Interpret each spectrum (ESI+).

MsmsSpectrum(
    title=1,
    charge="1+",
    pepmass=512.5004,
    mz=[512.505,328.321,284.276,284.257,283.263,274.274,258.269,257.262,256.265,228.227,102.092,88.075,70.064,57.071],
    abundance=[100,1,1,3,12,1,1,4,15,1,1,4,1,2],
    annotation=["precursor","C20H42NO2+","","C17H34NO2+","C18H35O2+","C16H36NO2+","","","C16H34NO+","","C5H12NO+","C4H10NO+","C4H8N+","C4H9+"]
)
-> Best ion formula, uncertain: C32H66NO3+. This scan alone may not settle the call. Eluted at 179 s.

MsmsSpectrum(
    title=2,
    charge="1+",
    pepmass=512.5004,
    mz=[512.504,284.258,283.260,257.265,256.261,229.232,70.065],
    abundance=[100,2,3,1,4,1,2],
    annotation=["precursor","C17H34NO2+","C18H35O2+","","C16H34NO+","","C4H8N+"]
)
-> Best ion formula, uncertain: C32H66NO3+. This scan alone may not settle the call. Eluted at 182 s.

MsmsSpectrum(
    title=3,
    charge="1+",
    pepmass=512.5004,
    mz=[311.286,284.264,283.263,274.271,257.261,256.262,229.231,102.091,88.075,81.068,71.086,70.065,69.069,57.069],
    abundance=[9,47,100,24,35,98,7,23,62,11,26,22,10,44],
    annotation=["","","C18H35O2+","C16H36NO2+","","C16H34NO+","","C5H12NO+","C4H10NO+","","C5H11+","C4H8N+","C5H9+","C4H9+"]
)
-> Best ion formula, uncertain: C32H66NO3+. This scan alone may not settle the call. Eluted at 187 s.

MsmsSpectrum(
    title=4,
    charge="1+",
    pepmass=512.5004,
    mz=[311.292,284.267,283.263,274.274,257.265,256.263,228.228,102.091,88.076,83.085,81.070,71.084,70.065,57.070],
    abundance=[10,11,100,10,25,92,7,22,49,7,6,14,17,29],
    annotation=["C20H39O2+","","C18H35O2+","C16H36NO2+","","C16H34NO+","","C5H12NO+","C4H10NO+","C6H11+","C6H9+","C5H11+","C4H8N+","C4H9+"]
)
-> Best ion formula, uncertain: C32H66NO3+. This scan alone may not settle the call. Eluted at 184 s.

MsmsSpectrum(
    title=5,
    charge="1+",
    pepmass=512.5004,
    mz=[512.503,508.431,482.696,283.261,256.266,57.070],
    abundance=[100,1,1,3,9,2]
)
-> Best ion formula, uncertain: C32H66NO3+. This scan alone may not settle the call. Eluted at 181 s.

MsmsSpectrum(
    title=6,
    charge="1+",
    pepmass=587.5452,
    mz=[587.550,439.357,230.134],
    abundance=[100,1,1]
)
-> Best ion formula, uncertain: C36H72N2NaO2+. Another ion of the same compound would help confirm this. Eluted at 178 s.

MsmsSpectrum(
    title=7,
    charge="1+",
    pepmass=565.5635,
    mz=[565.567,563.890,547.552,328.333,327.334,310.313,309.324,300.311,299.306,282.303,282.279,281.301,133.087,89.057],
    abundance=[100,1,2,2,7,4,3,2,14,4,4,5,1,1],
    annotation=["precursor","","C36H71N2O+","","C20H43N2O+","","C20H41N2+","","C18H39N2O+","","C18H36NO+","","",""]
)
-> Ion C36H73N2O2+, likely [M+H]+ of C36H72N2O2; structure open. Eluted at 179 s.
Structure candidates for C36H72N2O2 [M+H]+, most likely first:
- N-[2-(hexadecanoylamino)ethyl]octadecanamide, CCCCCCCCCCCCCCCCCC(=O)NCCNC(=O)CCCCCCCCCCCCCCC (34%)
- N-[4-(hexadecanoylamino)butyl]hexadecanamide, CCCCCCCCCCCCCCCC(=O)NCCCCNC(=O)CCCCCCCCCCCCCCC (7%)
- N-ethyl-N'-hexadecanoyloctadecanehydrazide, CCCCCCCCCCCCCCCCCC(=O)N(CC)NC(=O)CCCCCCCCCCCCCCC (3%)
- other (56%)

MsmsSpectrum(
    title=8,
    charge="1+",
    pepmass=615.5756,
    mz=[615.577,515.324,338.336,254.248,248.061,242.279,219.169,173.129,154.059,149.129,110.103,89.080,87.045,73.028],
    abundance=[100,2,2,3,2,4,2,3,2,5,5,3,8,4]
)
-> By mass alone: 87.045 C4H7O2+, 73.028 C3H5O2+. Eluted at 183 s.

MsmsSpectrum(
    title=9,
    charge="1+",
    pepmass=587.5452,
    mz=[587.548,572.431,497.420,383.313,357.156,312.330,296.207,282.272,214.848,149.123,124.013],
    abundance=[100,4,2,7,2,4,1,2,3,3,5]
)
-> Composition C36H72N2NaO2+; not identified further. Another ion of the same compound would help confirm this. Eluted at 187 s.

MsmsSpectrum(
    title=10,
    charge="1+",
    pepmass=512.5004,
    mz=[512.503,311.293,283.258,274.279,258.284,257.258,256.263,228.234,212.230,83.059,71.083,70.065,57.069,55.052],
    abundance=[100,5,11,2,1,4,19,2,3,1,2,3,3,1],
    annotation=["precursor","C20H39O2+","","","","","C16H34NO+","C14H30NO+","","","","C4H8N+","C4H9+",""]
)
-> Best ion formula, uncertain: C32H66NO3+. This scan alone may not settle the call. Eluted at 187 s.

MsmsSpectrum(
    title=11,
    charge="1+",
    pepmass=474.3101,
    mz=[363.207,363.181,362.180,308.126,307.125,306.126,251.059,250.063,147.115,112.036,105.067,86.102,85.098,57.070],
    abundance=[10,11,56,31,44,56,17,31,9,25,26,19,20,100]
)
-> Ion C28H45NO3P+, likely [M+H]+ of C28H44NO3P; structure open. Eluted at 178 s.

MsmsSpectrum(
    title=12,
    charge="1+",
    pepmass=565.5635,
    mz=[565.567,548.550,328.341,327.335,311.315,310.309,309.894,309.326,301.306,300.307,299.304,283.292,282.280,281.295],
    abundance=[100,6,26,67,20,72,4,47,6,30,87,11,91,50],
    annotation=["precursor","","","C20H43N2O+","","C20H40NO+","","C20H41N2+","","","C18H39N2O+","","C18H36NO+","C18H37N2+"]
)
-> [M+H]+ of C36H72N2O2; probably N-[2-(hexadecanoylamino)ethyl]octadecanamide, CCCCCCCCCCCCCCCCCC(=O)NCCNC(=O)CCCCCCCCCCCCCCC or a near isomer. Eluted at 179 s.
Structure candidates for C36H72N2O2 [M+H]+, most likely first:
- N-[2-(hexadecanoylamino)ethyl]octadecanamide, CCCCCCCCCCCCCCCCCC(=O)NCCNC(=O)CCCCCCCCCCCCCCC (71%)
- other (29%)

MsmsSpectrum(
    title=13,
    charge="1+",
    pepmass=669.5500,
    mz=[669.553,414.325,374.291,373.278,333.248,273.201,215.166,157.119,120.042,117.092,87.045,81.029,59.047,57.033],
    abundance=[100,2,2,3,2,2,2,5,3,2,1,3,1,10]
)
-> By mass alone: 117.092 C6H13O2+, 87.045 C4H7O2+, 57.033 C3H5O+. Eluted at 192 s.

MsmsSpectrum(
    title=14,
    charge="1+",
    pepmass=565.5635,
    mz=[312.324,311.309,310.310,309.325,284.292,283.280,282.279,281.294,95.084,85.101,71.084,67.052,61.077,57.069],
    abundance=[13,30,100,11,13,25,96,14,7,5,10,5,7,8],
    annotation=["C20H42NO+","","C20H40NO+","C20H41N2+","C18H38NO+","","C18H36NO+","C18H37N2+","C7H11+","C6H13+","C5H11+","","C2H9N2+","C4H9+"]
)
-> [M+H]+ of C36H72N2O2; probably N-[2-(hexadecanoylamino)ethyl]octadecanamide, CCCCCCCCCCCCCCCCCC(=O)NCCNC(=O)CCCCCCCCCCCCCCC or a near isomer. Eluted at 180 s.
Structure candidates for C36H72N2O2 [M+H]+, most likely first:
- N-[2-(hexadecanoylamino)ethyl]octadecanamide, CCCCCCCCCCCCCCCCCC(=O)NCCNC(=O)CCCCCCCCCCCCCCC (71%)
- other (29%)

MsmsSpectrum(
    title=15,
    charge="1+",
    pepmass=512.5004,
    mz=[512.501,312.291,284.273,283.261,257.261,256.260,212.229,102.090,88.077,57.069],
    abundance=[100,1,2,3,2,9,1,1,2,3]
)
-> Best ion formula, uncertain: C32H66NO3+. This scan alone may not settle the call. Eluted at 191 s.

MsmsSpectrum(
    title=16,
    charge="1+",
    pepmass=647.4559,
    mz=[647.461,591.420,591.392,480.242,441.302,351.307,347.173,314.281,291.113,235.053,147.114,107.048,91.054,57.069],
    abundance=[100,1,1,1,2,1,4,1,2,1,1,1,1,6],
    annotation=["precursor","","C38H56O3P+","","","C26H39+","C20H28O3P+","","","","","","C7H7+","C4H9+"]
)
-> Ion C42H64O3P+, likely [M+H]+ of C42H63O3P; structure open. This scan alone may not settle the call. Eluted at 193 s.
Structure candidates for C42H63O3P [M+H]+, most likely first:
- Irgafos 168, CC(C)(C)c1ccc(OP(Oc2ccc(C(C)(C)C)cc2C(C)(C)C)Oc2ccc(C(C)(C)C)cc2C(C)(C)C)c(C(C)(C)C)c1 (30%)
- tris(3,5-ditert-butylphenyl) phosphite, CC(C)(C)c1cc(OP(Oc2cc(C(C)(C)C)cc(C(C)(C)C)c2)Oc2cc(C(C)(C)C)cc(C(C)(C)C)c2)cc(C(C)(C)C)c1 (6%)
- other (64%)

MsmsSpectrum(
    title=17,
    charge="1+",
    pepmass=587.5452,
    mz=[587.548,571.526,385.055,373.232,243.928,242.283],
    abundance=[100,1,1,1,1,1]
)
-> Composition C36H72N2NaO2+; not identified further. Another ion of the same compound would help confirm this. Eluted at 187 s.

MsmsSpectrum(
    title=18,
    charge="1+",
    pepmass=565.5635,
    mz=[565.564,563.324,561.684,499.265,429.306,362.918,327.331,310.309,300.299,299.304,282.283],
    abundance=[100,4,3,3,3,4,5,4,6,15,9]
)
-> Best ion formula, uncertain: C36H73N2O2+. Eluted at 181 s.

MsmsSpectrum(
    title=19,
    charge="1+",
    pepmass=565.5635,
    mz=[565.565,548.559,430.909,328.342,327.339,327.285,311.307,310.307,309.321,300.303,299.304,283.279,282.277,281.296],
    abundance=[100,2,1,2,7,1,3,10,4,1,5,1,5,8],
    annotation=["precursor","","","","C20H43N2O+","","C19H39N2O+","C20H40NO+","","","C18H39N2O+","","C18H36NO+","C18H37N2+"]
)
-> [M+H]+ of C36H72N2O2; probably N-[2-(hexadecanoylamino)ethyl]octadecanamide, CCCCCCCCCCCCCCCCCC(=O)NCCNC(=O)CCCCCCCCCCCCCCC or a near isomer. Eluted at 180 s.
Structure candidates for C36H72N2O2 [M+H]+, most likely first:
- N-[2-(hexadecanoylamino)ethyl]octadecanamide, CCCCCCCCCCCCCCCCCC(=O)NCCNC(=O)CCCCCCCCCCCCCCC (72%)
- other (28%)

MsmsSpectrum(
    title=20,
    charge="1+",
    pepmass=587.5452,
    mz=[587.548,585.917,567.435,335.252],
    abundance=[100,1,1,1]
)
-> Best ion formula, uncertain: C36H72N2NaO2+. Another ion of the same compound would help confirm this. Eluted at 184 s.

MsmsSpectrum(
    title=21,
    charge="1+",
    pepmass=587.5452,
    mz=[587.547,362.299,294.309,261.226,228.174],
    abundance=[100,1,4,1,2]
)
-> Best ion formula, uncertain: C36H72N2NaO2+. Another ion of the same compound would help confirm this. Eluted at 178 s.

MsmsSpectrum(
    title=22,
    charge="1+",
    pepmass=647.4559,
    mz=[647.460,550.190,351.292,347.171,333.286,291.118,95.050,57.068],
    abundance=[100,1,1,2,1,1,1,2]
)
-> Composition C42H64O3P+; not identified further. This scan alone may not settle the call. Eluted at 191 s.

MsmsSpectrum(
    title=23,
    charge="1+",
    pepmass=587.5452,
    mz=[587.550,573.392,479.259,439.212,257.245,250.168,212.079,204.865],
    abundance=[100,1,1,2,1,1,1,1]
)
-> Composition C36H72N2NaO2+; not identified further. Another ion of the same compound would help confirm this. Eluted at 189 s.

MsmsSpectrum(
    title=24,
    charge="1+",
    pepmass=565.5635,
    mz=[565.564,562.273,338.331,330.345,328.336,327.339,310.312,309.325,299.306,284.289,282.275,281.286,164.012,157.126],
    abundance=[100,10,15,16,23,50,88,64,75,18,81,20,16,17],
    annotation=["precursor","","","","","C20H43N2O+","C20H40NO+","C20H41N2+","C18H39N2O+","","","","",""]
)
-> Ion C36H73N2O2+, likely [M+H]+ of C36H72N2O2; structure open. Eluted at 181 s.
Structure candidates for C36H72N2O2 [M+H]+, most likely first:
- N-[2-(hexadecanoylamino)ethyl]octadecanamide, CCCCCCCCCCCCCCCCCC(=O)NCCNC(=O)CCCCCCCCCCCCCCC (44%)
- N-[4-(hexadecanoylamino)butyl]hexadecanamide, CCCCCCCCCCCCCCCC(=O)NCCCCNC(=O)CCCCCCCCCCCCCCC (13%)
- other (43%)

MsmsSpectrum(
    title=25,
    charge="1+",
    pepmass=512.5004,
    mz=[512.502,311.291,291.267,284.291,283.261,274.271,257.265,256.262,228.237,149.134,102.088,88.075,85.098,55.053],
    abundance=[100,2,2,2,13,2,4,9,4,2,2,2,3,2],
    annotation=["precursor","C20H39O2+","","","C18H35O2+","C16H36NO2+","","C16H34NO+","","","","C4H10NO+","","C4H7+"]
)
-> Best ion formula, uncertain: C32H66NO3+. This scan alone may not settle the call. Eluted at 191 s.

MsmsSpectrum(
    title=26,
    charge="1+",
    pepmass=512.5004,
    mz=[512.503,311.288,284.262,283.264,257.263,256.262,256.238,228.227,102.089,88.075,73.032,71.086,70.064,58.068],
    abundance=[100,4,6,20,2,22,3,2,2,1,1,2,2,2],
    annotation=["precursor","","","C18H35O2+","","C16H34NO+","","","","C4H10NO+","","C5H11+","C4H8N+",""]
)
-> Best ion formula, uncertain: C32H66NO3+. This scan alone may not settle the call. Eluted at 180 s.

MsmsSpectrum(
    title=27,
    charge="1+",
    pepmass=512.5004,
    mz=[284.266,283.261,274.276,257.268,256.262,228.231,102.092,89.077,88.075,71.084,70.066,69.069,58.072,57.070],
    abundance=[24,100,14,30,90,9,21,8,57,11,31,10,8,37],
    annotation=["","C18H35O2+","C16H36NO2+","","C16H34NO+","C14H30NO+","C5H12NO+","","C4H10NO+","C5H11+","C4H8N+","C5H9+","","C4H9+"]
)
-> Best ion formula, uncertain: C32H66NO3+. This scan alone may not settle the call. Eluted at 192 s.

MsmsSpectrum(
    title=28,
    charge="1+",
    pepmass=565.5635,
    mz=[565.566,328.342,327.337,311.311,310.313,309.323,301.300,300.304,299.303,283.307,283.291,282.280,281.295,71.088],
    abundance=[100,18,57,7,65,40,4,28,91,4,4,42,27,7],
    annotation=["precursor","","C20H43N2O+","","","C20H41N2+","","","C18H39N2O+","C18H39N2+","","C18H36NO+","C18H37N2+",""]
)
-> [M+H]+ of C36H72N2O2; probably N-[2-(hexadecanoylamino)ethyl]octadecanamide, CCCCCCCCCCCCCCCCCC(=O)NCCNC(=O)CCCCCCCCCCCCCCC or a near isomer. Eluted at 180 s.
Structure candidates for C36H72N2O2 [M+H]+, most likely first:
- N-[2-(hexadecanoylamino)ethyl]octadecanamide, CCCCCCCCCCCCCCCCCC(=O)NCCNC(=O)CCCCCCCCCCCCCCC (70%)
- other (30%)

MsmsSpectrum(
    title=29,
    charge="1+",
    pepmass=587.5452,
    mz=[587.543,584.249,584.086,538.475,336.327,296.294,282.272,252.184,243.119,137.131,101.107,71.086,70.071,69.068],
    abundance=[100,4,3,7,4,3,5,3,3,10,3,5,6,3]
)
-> Composition C36H72N2NaO2+; not identified further. Another ion of the same compound would help confirm this. Eluted at 189 s.

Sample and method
Sample origin: Antarctic bacteria
Instrument: Agilent QTOF
Preparation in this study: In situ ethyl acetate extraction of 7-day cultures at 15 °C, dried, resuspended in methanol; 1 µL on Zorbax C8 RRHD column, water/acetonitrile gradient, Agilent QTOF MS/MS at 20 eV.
Sample metadata: medium: CGA; treatment: untreated control
Dataset: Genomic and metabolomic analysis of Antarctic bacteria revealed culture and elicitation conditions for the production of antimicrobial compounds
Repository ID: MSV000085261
